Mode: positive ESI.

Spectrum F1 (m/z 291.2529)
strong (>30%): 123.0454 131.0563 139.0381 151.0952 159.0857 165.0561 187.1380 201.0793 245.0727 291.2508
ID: Best ion formula, uncertain: C16H35O4+. This spectrum alone may not be enough to confirm it. Much of the strong signal is not assigned to this ion. RT = 78 s

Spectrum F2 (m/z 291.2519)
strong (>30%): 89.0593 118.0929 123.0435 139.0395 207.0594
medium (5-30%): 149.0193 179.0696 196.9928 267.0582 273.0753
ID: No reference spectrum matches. Formula: undetermined. Fragments with one fitting formula: 89.0593 C4H9O2+. RT = 100 s

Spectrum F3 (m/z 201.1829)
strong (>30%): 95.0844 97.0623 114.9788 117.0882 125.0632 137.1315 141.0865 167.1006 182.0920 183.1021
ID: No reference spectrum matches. Formula: undetermined. RT = 106 s

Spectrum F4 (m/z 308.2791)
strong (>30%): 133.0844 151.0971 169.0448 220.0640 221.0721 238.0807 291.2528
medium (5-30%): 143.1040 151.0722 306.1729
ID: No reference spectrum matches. Formula: undetermined. Losses from the precursor: NH3 to 291.2528. RT = 110 s

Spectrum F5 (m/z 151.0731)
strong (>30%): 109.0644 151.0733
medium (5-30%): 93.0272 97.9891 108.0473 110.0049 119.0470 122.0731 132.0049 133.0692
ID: Best ion formula, uncertain: C7H12NaO2+. RT = 124 s

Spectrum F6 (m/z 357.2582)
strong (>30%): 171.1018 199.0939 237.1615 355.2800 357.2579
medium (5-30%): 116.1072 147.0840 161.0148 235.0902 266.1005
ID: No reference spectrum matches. Formula: undetermined. RT = 133 s

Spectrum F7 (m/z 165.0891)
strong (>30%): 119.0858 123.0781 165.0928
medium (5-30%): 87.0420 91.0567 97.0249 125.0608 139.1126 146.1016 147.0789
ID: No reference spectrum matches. Formula: undetermined. Losses from the precursor: H2O to 147.0789, C2H2O to 123.0781, C6H6 to 87.0420. RT = 225 s

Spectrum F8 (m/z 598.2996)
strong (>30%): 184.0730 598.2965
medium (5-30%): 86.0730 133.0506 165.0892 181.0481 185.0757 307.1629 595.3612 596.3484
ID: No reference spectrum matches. Formula: undetermined. RT = 238 s

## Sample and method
Listed for the study as a whole: Homo sapiens, environmental samples
MS platform: maXis
Preparation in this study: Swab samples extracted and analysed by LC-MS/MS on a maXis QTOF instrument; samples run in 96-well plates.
Material: house wall surface
Data set: Amazon skin and environmental samples
Tags: Amazon, skin, environment
